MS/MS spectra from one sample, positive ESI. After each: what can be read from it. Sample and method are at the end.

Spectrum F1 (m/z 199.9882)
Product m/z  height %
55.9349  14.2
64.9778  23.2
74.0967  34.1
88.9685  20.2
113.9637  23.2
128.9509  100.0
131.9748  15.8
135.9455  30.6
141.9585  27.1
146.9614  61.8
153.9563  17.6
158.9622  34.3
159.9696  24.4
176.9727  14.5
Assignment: Reads as inorganic or metal-containing ion. Estimated probability 0.80. Observed at 1088 s.

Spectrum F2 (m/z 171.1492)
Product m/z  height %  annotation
55.0551  4.5  C4H7+
72.0447  49.2  C3H6NO+ (C6H13N lost)
83.0860  14.4  C6H11+ (*C1CCCCC1)
88.9529  13.4
89.0711  88.0  C3H9N2O+ (C6H10 lost)
125.9613  4.4
130.0611  37.1
130.9669  15.6
148.9771  26.3
171.1493  100.0  precursor
Assignment: Likely 3-Cyclohexyl-1,1-dimethylurea, CN(C)C(=O)NC1CCCCC1 (C9H18N2O, [M+H]+). Estimated probability 0.75. Observed at 1088 s.
Possible structures for C9H18N2O [M+H]+ (probability): 3-Cyclohexyl-1,1-dimethylurea, CN(C)C(=O)NC1CCCCC1 0.75; something else 0.25

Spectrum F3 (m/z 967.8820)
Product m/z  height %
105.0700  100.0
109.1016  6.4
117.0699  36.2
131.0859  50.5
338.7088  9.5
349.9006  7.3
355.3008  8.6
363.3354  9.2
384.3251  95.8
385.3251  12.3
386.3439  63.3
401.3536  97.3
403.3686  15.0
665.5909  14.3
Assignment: Formula: undetermined. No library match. Observed at 1099 s.

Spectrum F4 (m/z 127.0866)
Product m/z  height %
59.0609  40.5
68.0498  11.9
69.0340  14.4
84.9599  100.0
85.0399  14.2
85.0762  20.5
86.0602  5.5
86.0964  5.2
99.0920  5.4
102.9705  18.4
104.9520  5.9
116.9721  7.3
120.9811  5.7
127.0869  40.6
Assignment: Ion C6H11N2O+, likely [M+H]+ of C6H10N2O; structure open. Observed at 1078 s.

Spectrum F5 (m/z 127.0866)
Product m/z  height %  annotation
58.0656  6.6  C3H8N+ (C3H3NO lost)
59.0608  67.0  C2H7N2+ (C4H4O lost)
68.0499  17.8  C4H6N+ (C2H5NO lost)
69.0339  23.2  C4H5O+ (C2H6N2 lost)
84.0810  6.6  C5H10N+ (HNCO lost)
84.9599  100.0
85.0398  16.7  C3H5N2O+ (C3H6 lost)
85.0763  41.8  C4H9N2+ (C2H2O lost)
86.0968  7.1
86.9560  7.2
102.9702  29.5
104.9519  7.4
116.9717  6.9
127.0868  85.3  precursor
Assignment: Ion C6H11N2O+, likely [M+H]+ of C6H10N2O; structure open. Estimated probability 0.85. Observed at 1099 s.
Possible structures for C6H10N2O [M+H]+ (probability): 2,4-dimethyl-4,5-dihydro-1H-pyrimidin-6-one, CC1=NC(C)CC(=O)N1 0.43; 2-methyl-1,4,5,6-tetrahydro-1,3-diazepin-7-one, CC1=NCCCC(=O)N1 0.05; CC=CC(=O)NC(C)=N (in silico) 0.03; something else 0.49

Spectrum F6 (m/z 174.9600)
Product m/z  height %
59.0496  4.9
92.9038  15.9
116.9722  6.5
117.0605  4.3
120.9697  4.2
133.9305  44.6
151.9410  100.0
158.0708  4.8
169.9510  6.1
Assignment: Reads as inorganic or metal-containing ion. Estimated probability 0.80. Observed at 1100 s.

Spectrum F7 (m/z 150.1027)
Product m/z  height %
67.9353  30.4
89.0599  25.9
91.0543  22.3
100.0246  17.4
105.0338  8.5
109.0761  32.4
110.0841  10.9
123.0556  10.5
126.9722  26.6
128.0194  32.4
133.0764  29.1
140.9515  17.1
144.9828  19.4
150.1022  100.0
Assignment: Tentative composition C8H12N3+. Observed at 1084 s.

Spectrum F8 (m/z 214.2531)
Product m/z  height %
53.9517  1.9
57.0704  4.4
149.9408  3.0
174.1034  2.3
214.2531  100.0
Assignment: Tentative composition C14H32N+. Observed at 1094 s.

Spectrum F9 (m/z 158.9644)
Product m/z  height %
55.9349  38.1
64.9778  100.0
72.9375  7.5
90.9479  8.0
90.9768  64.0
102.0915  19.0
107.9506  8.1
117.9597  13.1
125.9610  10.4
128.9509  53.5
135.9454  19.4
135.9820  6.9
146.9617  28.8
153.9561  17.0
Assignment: Reads as inorganic or metal-containing ion. Estimated probability 0.80. Observed at 1092 s.

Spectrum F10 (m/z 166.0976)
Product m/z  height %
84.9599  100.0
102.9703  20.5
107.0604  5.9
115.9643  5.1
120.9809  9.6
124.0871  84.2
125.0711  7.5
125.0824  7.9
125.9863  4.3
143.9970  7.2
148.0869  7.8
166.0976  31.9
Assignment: Tentative composition C8H12N3O+. Some main peaks are unassigned, so the spectrum may be mixed. Observed at 1099 s.

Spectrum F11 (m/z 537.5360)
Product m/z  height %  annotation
73.0287  4.3  C3H5O2+
89.0599  14.2
281.2950  36.2  C18H37N2+
282.2786  100.0  C18H36NO+
283.2827  7.7
299.3054  28.9  C18H39N2O+
Assignment: Tentatively N-[2-(hexadecanoylamino)ethyl]hexadecanamide, CCCCCCCCCCCCCCCC(=O)NCCNC(=O)CCCCCCCCCCCCCCC or a related isomer (C34H68N2O2, [M+H]+). Estimated probability 0.69. Observed at 1091 s.
Possible structures for C34H68N2O2 [M+H]+ (probability): N-[2-(hexadecanoylamino)ethyl]hexadecanamide, CCCCCCCCCCCCCCCC(=O)NCCNC(=O)CCCCCCCCCCCCCCC 0.69; 2-hexyl-N-[2-(2-hexyldecanoylamino)ethyl]decanamide, CCCCCCCCC(CCCCCC)C(=O)NCCNC(=O)C(CCCCCC)CCCCCCCC 0.05; something else 0.26

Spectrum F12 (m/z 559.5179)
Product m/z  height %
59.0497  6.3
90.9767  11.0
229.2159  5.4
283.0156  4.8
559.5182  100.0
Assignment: Tentative composition C34H68N2NaO2+. This ion alone may not settle the call. Observed at 1084 s.

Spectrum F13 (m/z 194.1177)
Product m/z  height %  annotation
58.0656  15.9  C3H8N+
89.0599  2.3
107.0495  2.2  C7H7O+ (C4H9NO lost)
116.9681  31.5
135.0442  52.3  C8H7O2+ (C3H9N lost)
136.0476  2.6
138.0664  3.1
194.1178  100.0  precursor
Assignment: Tentatively (4-carboxyphenyl)methyl-trimethylazanium, C[N+](C)(C)Cc1ccc(C(=O)O)cc1 (C11H16NO2, [M]+). Estimated probability 0.54. Observed at 1097 s.
Possible structures for C11H16NO2 [M]+ (probability): (4-carboxyphenyl)methyl-trimethylazanium, C[N+](C)(C)Cc1ccc(C(=O)O)cc1 0.54; (3-carboxyphenyl)methyl-trimethylazanium, C[N+](C)(C)Cc1cccc(C(=O)O)c1 0.06; something else 0.40

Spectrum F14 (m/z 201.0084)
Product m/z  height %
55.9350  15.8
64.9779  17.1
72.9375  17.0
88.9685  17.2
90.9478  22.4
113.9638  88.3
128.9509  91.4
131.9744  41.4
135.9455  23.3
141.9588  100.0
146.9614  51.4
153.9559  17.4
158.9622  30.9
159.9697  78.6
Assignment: Reads as inorganic or metal-containing ion. Estimated probability 0.80. Observed at 1086 s.

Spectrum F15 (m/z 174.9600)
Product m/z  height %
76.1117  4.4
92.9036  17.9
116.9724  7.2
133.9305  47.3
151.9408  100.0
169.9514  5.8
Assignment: Reads as inorganic or metal-containing ion. Estimated probability 0.80. Observed at 1079 s.

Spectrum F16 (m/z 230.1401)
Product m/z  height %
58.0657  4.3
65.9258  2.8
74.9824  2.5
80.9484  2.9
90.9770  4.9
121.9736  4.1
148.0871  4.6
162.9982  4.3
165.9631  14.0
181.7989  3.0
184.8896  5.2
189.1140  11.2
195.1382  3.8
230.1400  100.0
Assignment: Tentative composition C12H16N5+. A better scan would help confirm this. Observed at 1098 s.

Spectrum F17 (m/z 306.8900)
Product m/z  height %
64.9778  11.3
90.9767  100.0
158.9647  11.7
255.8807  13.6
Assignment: Reads as inorganic or metal-containing ion. Estimated probability 0.80. Observed at 1087 s.

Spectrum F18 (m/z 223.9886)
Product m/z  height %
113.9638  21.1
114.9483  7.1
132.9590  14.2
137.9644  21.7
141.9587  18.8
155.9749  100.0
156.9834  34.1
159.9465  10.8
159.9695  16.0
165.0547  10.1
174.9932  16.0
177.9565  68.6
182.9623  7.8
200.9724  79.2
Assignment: Reads as inorganic or metal-containing ion. Estimated probability 0.80. Observed at 1077 s.

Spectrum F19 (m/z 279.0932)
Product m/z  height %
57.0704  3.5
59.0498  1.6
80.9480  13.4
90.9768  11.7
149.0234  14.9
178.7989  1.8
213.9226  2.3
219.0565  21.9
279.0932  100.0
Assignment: Tentative composition C18H16OP+. Observed at 1083 s.

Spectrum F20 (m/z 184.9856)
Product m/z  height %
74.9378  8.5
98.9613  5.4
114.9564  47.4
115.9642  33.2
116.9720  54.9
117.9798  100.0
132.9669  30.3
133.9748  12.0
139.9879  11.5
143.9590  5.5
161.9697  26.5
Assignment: Reads as inorganic or metal-containing ion. Estimated probability 0.80. Observed at 1100 s.

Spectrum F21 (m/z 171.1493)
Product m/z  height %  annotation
55.0548  3.2  C4H7+
72.0447  57.0  C3H6NO+ (C6H13N lost)
83.0858  19.9  C6H11+ (*C1CCCCC1)
88.9527  17.3
89.0711  79.9  C3H9N2O+ (C6H10 lost)
89.9399  3.5
107.9504  5.2
109.1016  3.2  C8H13+ (CH6N2O lost)
130.0612  36.9
130.9668  13.0
148.9773  32.9
171.1495  100.0  precursor
Assignment: Likely 3-Cyclohexyl-1,1-dimethylurea, CN(C)C(=O)NC1CCCCC1 (C9H18N2O, [M+H]+). Estimated probability 0.75. Observed at 1077 s.
Possible structures for C9H18N2O [M+H]+ (probability): 3-Cyclohexyl-1,1-dimethylurea, CN(C)C(=O)NC1CCCCC1 0.75; something else 0.25

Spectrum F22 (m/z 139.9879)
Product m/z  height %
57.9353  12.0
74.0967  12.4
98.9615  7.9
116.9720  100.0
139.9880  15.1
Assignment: Likely nickel adduct ion: NiC4H6N2+. Estimated probability 0.60. Observed at 1081 s.

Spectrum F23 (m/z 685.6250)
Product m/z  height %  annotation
59.0497  40.7  C3H7O+
105.0700  100.0  C8H9+
117.0696  8.9  C9H9+
117.0909  6.4  C6H13O2+
131.0860  14.0  C10H11+
133.9501  6.0
384.3271  41.7  C26H42NO+
386.3428  82.1  C26H44NO+
401.3545  33.0  C26H45N2O+
402.3534  6.2
403.3683  23.0  C26H47N2O+
436.2973  6.7
509.3392  6.7
629.7050  7.1
Assignment: Ion C44H81N2O3+, likely [M+H]+ of C44H80N2O3; structure open. Estimated probability 0.82. Observed at 1097 s.
Possible structures for C44H80N2O3 [M+H]+ (probability): CCCCCCCCCCCCCCCCCC(=O)NCc1cccc(CNC(=O)CCCCCCCCCCC(O)CCCCCC)c1 0.30; something else 0.70

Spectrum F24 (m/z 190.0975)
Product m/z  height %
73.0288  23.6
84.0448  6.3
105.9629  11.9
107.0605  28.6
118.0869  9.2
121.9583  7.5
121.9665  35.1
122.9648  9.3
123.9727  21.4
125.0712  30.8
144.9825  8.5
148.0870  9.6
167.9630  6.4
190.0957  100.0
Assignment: Losses from the precursor: C2H2O to 148.0870. Formula: undetermined. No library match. Observed at 1093 s.

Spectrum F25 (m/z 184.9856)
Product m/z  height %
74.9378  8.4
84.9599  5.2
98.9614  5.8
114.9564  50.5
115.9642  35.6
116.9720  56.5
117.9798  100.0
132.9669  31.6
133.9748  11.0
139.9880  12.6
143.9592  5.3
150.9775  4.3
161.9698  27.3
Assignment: Reads as inorganic or metal-containing ion. Estimated probability 0.80. Observed at 1079 s.

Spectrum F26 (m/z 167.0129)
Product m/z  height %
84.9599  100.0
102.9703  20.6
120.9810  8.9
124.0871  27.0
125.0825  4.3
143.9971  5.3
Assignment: Likely calcium adduct ion: CaC5H7N2O2+. Estimated probability 0.89. Observed at 1093 s.

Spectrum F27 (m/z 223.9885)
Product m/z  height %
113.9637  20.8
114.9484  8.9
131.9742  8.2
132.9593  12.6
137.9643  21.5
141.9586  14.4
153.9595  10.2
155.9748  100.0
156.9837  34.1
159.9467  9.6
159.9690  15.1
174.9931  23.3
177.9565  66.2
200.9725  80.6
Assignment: Reads as inorganic or metal-containing ion. Estimated probability 0.80. Observed at 1087 s.

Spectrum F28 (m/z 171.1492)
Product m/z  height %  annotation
55.0549  4.2  C4H7+
72.0447  56.3  C3H6NO+ (C6H13N lost)
83.0855  14.9  C6H11+ (*C1CCCCC1)
88.0394  3.4
88.9527  11.2
89.0711  78.2  C3H9N2O+ (C6H10 lost)
107.9510  3.7
130.0613  35.1
130.9669  11.1
148.9772  23.2
171.1494  100.0  precursor
Assignment: Likely 3-Cyclohexyl-1,1-dimethylurea, CN(C)C(=O)NC1CCCCC1 (C9H18N2O, [M+H]+). Estimated probability 0.75. Observed at 1098 s.
Possible structures for C9H18N2O [M+H]+ (probability): 3-Cyclohexyl-1,1-dimethylurea, CN(C)C(=O)NC1CCCCC1 0.75; something else 0.25

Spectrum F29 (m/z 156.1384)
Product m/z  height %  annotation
58.0656  100.0  C3H8N+ (C6H10O lost)
83.0493  8.7  C5H7O+ (C4H11N lost)
115.9642  13.4
156.1386  30.2  precursor
Assignment: Tentatively Triacetonamine, CC1(C)CC(=O)CC(C)(C)N1 (C9H17NO, [M+H]+). Estimated probability 0.55. Observed at 1088 s.
Possible structures for C9H17NO [M+H]+ (probability): Triacetonamine, CC1(C)CC(=O)CC(C)(C)N1 0.55; 1-ethyl-2,2-dimethylpiperidin-4-one, CCN1CCC(=O)CC1(C)C 0.04; something else 0.41

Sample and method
MS platform: Q-Exactive plus
Run type: blank
Data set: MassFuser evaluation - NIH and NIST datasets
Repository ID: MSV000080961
